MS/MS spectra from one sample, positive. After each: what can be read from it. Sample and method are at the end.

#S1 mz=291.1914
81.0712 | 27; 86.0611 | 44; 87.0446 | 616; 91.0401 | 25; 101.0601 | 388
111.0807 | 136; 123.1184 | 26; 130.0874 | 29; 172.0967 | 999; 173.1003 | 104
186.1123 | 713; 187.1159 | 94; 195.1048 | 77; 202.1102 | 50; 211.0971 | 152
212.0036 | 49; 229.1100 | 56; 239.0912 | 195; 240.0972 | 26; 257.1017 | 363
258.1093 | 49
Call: By mass alone: 111.0807 C7H11O+, 101.0601 C5H9O2+, 87.0446 C4H7O2+. Formula candidates: C13H27N2O5+, score 0.38. Elutes at 2.3 min.

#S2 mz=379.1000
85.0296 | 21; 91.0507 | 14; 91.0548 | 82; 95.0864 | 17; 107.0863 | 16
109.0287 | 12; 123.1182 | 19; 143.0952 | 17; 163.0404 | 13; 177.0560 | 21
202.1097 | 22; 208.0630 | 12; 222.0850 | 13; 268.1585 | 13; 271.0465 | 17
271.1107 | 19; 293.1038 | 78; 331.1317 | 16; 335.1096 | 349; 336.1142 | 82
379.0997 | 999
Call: Tentatively O=C(O)CC(=O)OCC1OC(OCc2ccccc2)C(O)C(O)C1O or a related isomer (C16H20O9, [M+Na]+). Estimated probability 0.63. Elutes at 2.4 min.
Peaks:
  91.0548 C7H7+
  95.0864 C7H11+
  107.0863 C8H11+
  271.0465 C11H11O8+
  293.1038 C15H17O6+
  335.1096 C15H20NaO7+
  379.0997 precursor
Candidates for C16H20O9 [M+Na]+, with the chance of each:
  63% O=C(O)CC(=O)OCC1OC(OCc2ccccc2)C(O)C(O)C1O
  3% Cc1ccc(OC2OC(COC(=O)CC(=O)O)C(O)C(O)C2O)cc1 (in silico)
  34% not listed

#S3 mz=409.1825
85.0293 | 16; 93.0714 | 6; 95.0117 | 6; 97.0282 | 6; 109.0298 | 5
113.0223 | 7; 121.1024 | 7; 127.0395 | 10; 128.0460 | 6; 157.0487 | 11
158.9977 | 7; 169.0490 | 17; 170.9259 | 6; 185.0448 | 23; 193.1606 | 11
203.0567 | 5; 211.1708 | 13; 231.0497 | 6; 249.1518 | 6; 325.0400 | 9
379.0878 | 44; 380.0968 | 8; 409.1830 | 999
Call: C19H30NaO8+; most likely C19H30O8 as [M+Na]+. No structure assigned. Elutes at 2.3 min.

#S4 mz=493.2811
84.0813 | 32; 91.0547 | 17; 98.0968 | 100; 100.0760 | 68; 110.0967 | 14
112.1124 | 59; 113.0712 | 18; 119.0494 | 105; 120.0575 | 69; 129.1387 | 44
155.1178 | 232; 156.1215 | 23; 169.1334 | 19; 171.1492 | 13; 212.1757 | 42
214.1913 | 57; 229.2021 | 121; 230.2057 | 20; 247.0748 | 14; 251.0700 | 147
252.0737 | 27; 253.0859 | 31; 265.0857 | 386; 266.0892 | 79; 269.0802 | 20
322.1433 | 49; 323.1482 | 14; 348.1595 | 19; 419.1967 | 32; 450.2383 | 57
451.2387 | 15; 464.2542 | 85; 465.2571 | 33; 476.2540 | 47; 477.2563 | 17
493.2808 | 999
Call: Tentatively O=C1C2c3cc(ccc3OC2c2ccc(O)cc2)C2CC(O)=NCCCN1CCCCNCCCN2 or a related isomer (C28H36N4O4, [M+H]+). Likely class: 2-arylbenzofuran flavonoids. Estimated probability 0.52. Elutes at 2.2 min.
Peaks:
  84.0813 C5H10N+
  91.0547 C7H7+
  98.0968 C6H12N+
  100.0760 C5H10NO+
  112.1124 C7H14N+
  113.0712 C5H9N2O+
  119.0494 C8H7O+
  120.0575 C8H8O+•
  129.1387 C7H17N2+
  155.1178 C8H15N2O+
  169.1334 C9H17N2O+
  212.1757 C11H22N3O+
  214.1913 C11H24N3O+
  229.2021 C11H25N4O+
  251.0700 C16H11O3+
  253.0859 C16H13O3+
  265.0857 C17H13O3+
  269.0802 C16H13O4+
  322.1433 C20H20NO3+
  348.1595 C22H22NO3+
  419.1967 C25H27N2O4+
  450.2383 C26H32N3O4+
  464.2542 C27H34N3O4+
  476.2540 C28H34N3O4+
  493.2808 precursor
Candidates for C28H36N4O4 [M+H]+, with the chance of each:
  35% O=C1C2c3cc(ccc3OC2c2ccc(O)cc2)C2CC(O)=NCCCN1CCCCNCCCN2
  12% O=C1CC2NCCCNCCCCN(CCCN1)C(=O)C=Cc1ccc(O)c(c1)Oc1ccc2cc1
  11% O=C1CC2NCCCNCCCCN(CCCN1)C(=O)C1c3c(cccc32)OC1c1ccc(O)cc1
  6% O=C1CC2NCCCCNCCCN(CCCN1)C(=O)C1c3cc2ccc3OC1c1ccc(O)cc1
  36% not listed

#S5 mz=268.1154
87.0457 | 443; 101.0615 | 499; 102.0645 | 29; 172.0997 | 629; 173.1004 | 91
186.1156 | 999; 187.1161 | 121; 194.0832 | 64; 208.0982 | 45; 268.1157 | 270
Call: The ion is C11H19NNaO5+. Another ion of the same compound would help confirm this. Some main peaks are unassigned, so the spectrum may be mixed. Elutes at 2.2 min.

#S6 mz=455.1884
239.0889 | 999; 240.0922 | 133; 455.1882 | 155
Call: Likely metal adduct ion. Estimated probability 0.53. Elutes at 2.3 min.

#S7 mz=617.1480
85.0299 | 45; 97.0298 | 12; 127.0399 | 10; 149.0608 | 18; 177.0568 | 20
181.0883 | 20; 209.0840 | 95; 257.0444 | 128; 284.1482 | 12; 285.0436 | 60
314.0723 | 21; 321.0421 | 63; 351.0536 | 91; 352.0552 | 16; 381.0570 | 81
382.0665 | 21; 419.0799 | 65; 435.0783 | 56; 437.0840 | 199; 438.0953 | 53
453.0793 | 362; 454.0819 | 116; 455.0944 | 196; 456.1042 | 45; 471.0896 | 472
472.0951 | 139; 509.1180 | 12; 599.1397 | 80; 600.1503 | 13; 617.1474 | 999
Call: [M+Na]+ of C27H30O15; probably 2''-O-rhamnosylisoorietin, CC1OC(OC2C(c3c(O)cc4oc(-c5ccc(O)c(O)c5)cc(=O)c4c3O)OC(CO)C(O)C2O)C(O)C(O)C1O or a near isomer. Estimated probability 0.90. Elutes at 2.3 min.
Peaks:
  257.0444 C14H9O5+
  285.0436 C6H14NaO11+
  321.0421 C9H14NaO11+
  351.0536 C10H16NaO12+
  381.0570 C18H14NaO8+
  419.0799 C14H20NaO13+
  435.0783 C16H19O14+
  437.0840 C21H18NaO9+
  453.0793 C21H18NaO10+
  455.0944 C21H20NaO10+
  471.0896 C21H20NaO11+
  599.1397 C27H28NaO14+
  617.1474 precursor

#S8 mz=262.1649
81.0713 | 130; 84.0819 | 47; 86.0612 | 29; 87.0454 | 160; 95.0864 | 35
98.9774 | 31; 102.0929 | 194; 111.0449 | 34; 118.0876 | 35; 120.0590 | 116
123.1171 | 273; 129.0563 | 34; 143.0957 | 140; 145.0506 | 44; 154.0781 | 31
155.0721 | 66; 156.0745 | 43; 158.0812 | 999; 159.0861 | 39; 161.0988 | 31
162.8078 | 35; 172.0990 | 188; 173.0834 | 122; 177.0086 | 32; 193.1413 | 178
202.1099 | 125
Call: Tentative composition C12H24NO5+. Elutes at 2.2 min.

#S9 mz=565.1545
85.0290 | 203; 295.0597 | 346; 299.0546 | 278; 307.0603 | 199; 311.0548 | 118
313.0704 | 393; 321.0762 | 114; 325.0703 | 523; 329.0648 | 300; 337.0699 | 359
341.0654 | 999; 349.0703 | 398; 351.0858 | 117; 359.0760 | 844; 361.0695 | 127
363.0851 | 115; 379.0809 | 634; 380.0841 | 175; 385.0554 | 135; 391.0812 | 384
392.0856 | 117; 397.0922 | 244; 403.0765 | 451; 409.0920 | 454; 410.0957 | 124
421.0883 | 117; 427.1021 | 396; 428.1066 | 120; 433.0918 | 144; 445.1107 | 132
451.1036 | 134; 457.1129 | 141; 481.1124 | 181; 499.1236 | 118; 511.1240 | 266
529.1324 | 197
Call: [M+H]+ of C26H28O14; probably Isoschaftoside, O=c1cc(-c2ccc(O)cc2)oc2c(C3OC(CO)C(O)C(O)C3O)c(O)c(C3OCC(O)C(O)C3O)c(O)c12 or a near isomer. Likely class: Flavonoids. Estimated probability 0.76. Elutes at 2.2 min.
Peaks:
  85.0290 C4H5O2+
  295.0597 C17H11O5+
  299.0546 C16H11O6+
  307.0603 C18H11O5+
  311.0548 C17H11O6+
  313.0704 C17H13O6+
  321.0762 C19H13O5+
  325.0703 C18H13O6+
  329.0648 C17H13O7+
  337.0699 C19H13O6+
  341.0654 C18H13O7+
  351.0858 C20H15O6+
  359.0760 C18H15O8+
  385.0554 C19H13O9+
  397.0922 C21H17O8+
  427.1021 C22H19O9+
  433.0918 C24H17O8+
  451.1036 C24H19O9+
  457.1129 C23H21O10+
  481.1124 C25H21O10+
  499.1236 C25H23O11+
  511.1240 C26H23O11+
  529.1324 C26H25O12+
Candidates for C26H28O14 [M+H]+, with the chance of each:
  8% Schaftoside, O=c1cc(-c2ccc(O)cc2)oc2c(C3OCC(O)C(O)C3O)c(O)c(C3OC(CO)C(O)C(O)C3O)c(O)c12
  8% CC1OC(c2c(O)c(C3OCC(O)C(O)C3O)c3oc(-c4ccc(O)c(O)c4)cc(=O)c3c2O)C(O)C(O)C1O
  7% Isoschaftoside, O=c1cc(-c2ccc(O)cc2)oc2c(C3OC(CO)C(O)C(O)C3O)c(O)c(C3OCC(O)C(O)C3O)c(O)c12
  6% CC1OC(c2c(O)c(C3OCC(O)C(O)C3O)c(O)c3c(=O)cc(-c4ccc(O)c(O)c4)oc23)C(O)C(O)C1O
  4% CC(O)C(O)C(O)C(=O)c1c(O)c(C2OC(CO)C(O)C(O)C2O)c(O)c2c(=O)cc(-c3ccc(O)cc3)oc12
  67% not listed

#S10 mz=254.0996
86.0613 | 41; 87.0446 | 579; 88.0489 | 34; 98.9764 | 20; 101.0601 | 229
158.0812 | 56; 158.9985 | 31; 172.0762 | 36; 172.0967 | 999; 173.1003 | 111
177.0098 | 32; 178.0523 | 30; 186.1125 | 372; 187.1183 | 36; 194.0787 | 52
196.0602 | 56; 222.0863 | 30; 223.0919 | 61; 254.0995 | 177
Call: [M+Na]+ of C10H17NO5; best candidate, uncertain: 2-[acetyl(2-acetyloxyethyl)amino]ethyl acetate, CC(=O)OCCN(CCOC(C)=O)C(C)=O. Likely class: Carboxylic acids and derivatives. Estimated probability 0.63. Elutes at 2.3 min.
Peaks:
  87.0446 C4H7O2+
  101.0601 C5H9O2+
  158.0812 C7H12NO3+
  172.0967 C8H14NO3+
  186.1125 C9H16NO3+
  194.0787 C8H13NNaO3+
  254.0995 precursor
Candidates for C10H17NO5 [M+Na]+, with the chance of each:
  63% 2-[acetyl(2-acetyloxyethyl)amino]ethyl acetate, CC(=O)OCCN(CCOC(C)=O)C(C)=O
  37% not listed

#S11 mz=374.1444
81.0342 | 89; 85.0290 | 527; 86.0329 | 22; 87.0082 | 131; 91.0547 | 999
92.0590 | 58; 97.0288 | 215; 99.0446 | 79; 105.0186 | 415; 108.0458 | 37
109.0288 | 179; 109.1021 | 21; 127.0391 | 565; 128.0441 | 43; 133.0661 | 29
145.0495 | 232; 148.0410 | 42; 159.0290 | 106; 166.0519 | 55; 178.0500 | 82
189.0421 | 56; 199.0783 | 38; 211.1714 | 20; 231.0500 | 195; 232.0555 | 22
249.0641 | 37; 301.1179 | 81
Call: Tentatively O=C(O)CC(=O)OCC1OC(OCc2ccccc2)C(O)C(O)C1O or a related isomer (C16H20O9, [M+NH4]+). Likely class: Organooxygen compounds. Estimated probability 0.55. Elutes at 2.3 min.
Peaks:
  81.0342 C5H5O+
  85.0290 C4H5O2+
  87.0082 C3H3O3+
  91.0547 C7H7+
  97.0288 C5H5O2+
  99.0446 C5H7O2+
  105.0186 C3H5O4+
  109.0288 C6H5O2+
  127.0391 C6H7O3+
  145.0495 C6H9O4+
  159.0290 C6H7O5+
  178.0500 C9H8NO3+
  231.0500 C9H11O7+
Candidates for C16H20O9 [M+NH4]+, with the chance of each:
  55% O=C(O)CC(=O)OCC1OC(OCc2ccccc2)C(O)C(O)C1O
  45% not listed

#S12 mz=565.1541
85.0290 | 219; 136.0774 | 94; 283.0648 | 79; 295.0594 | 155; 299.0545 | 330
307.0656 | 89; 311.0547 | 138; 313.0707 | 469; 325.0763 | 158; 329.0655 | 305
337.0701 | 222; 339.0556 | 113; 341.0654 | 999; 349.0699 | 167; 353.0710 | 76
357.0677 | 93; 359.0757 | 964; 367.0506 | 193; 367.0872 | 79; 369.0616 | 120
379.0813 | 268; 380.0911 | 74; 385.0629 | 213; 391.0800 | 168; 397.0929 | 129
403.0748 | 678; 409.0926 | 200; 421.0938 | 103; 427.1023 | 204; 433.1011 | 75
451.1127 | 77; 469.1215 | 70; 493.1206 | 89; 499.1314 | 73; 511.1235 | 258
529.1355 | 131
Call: [M+H]+ of C26H28O14; probably Isoschaftoside, O=c1cc(-c2ccc(O)cc2)oc2c(C3OC(CO)C(O)C(O)C3O)c(O)c(C3OCC(O)C(O)C3O)c(O)c12 or a near isomer. Likely class: Flavonoids. Estimated probability 0.74. Elutes at 2.3 min.
Peaks:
  85.0290 C4H5O2+
  283.0648 C9H15O10+
  295.0594 C17H11O5+
  299.0545 C16H11O6+
  307.0656 C11H15O10+
  311.0547 C17H11O6+
  313.0707 C17H13O6+
  325.0763 C11H17O11+
  329.0655 C17H13O7+
  337.0701 C19H13O6+
  339.0556 C11H15O12+
  341.0654 C18H13O7+
  353.0710 C12H17O12+
  357.0677 C11H17O13+
  359.0757 C18H15O8+
  367.0506 C12H15O13+
  367.0872 C13H19O12+
  369.0616 C19H13O8+
  385.0629 C12H17O14+
  397.0929 C21H17O8+
  421.0938 C23H17O8+
  427.1023 C22H19O9+
  511.1235 C26H23O11+
  529.1355 C26H25O12+
Candidates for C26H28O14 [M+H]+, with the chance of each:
  8% Schaftoside, O=c1cc(-c2ccc(O)cc2)oc2c(C3OCC(O)C(O)C3O)c(O)c(C3OC(CO)C(O)C(O)C3O)c(O)c12
  8% CC1OC(c2c(O)c(C3OCC(O)C(O)C3O)c3oc(-c4ccc(O)c(O)c4)cc(=O)c3c2O)C(O)C(O)C1O
  7% Isoschaftoside, O=c1cc(-c2ccc(O)cc2)oc2c(C3OC(CO)C(O)C(O)C3O)c(O)c(C3OCC(O)C(O)C3O)c(O)c12
  6% CC1OC(c2c(O)c(C3OCC(O)C(O)C3O)c(O)c3c(=O)cc(-c4ccc(O)c(O)c4)oc23)C(O)C(O)C1O
  4% CC(O)C(O)C(O)C(=O)c1c(O)c(C2OC(CO)C(O)C(O)C2O)c(O)c2c(=O)cc(-c3ccc(O)cc3)oc12
  67% not listed

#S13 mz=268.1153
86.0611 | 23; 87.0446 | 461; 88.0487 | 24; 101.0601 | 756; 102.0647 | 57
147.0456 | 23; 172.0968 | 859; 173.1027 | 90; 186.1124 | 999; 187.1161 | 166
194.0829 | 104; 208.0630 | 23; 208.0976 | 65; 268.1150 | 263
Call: C11H19NNaO5+; most likely C11H19NO5 as [M+Na]+. No structure assigned. Likely class: Carboxylic acids and derivatives. Another ion of the same compound would help confirm this. Estimated probability 0.85. Elutes at 2.3 min.
Peaks:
  87.0446 C4H7O2+
  101.0601 C5H9O2+
  172.0968 C8H14NO3+
  186.1124 C9H16NO3+
  208.0976 C11H14NO3+
  268.1150 precursor

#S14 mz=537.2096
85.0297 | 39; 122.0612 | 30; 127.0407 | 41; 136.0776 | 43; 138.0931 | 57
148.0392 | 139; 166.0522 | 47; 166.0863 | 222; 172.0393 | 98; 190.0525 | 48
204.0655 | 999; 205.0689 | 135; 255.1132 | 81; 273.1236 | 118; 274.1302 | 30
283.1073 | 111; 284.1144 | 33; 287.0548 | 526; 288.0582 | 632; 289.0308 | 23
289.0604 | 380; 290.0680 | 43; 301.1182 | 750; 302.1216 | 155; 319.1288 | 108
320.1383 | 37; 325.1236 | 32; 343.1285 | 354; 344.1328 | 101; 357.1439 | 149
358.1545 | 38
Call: Tentative composition C25H33N2O11+. A better scan would help confirm this. Estimated probability 0.67. Elutes at 2.2 min.
Peaks:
  148.0392 C8H6NO2+
  166.0863 C9H12NO2+
  172.0393 C10H6NO2+
  204.0655 C11H10NO3+
  255.1132 C15H15N2O2+
  273.1236 C15H17N2O3+
  283.1073 C16H15N2O3+
  287.0548 C15H11O6+
  289.0604 C17H9N2O3+
  301.1182 C16H17N2O4+
  319.1288 C16H19N2O5+
  343.1285 C18H19N2O5+
  357.1439 C19H21N2O5+

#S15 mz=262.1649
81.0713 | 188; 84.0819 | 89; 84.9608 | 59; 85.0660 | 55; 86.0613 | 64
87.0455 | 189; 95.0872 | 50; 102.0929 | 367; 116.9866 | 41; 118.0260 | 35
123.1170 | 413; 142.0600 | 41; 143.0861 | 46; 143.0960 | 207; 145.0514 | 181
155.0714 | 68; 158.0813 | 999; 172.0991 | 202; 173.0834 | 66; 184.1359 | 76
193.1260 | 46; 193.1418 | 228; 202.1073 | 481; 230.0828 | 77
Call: Tentative composition C12H24NO5+. Estimated probability 0.66. Elutes at 2.3 min.
Peaks:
  123.1170 C9H15+
  143.0861 C11H11+
  158.0813 C7H12NO3+
  202.1073 C9H16NO4+

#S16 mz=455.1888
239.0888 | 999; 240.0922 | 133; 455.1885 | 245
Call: Likely metal adduct ion. Estimated probability 0.53. Elutes at 2.2 min.

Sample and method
Sample origin: Zea mays
Acquired on: Q-Exactive
Sample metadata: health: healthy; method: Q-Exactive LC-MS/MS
Project: 3D-Maize I
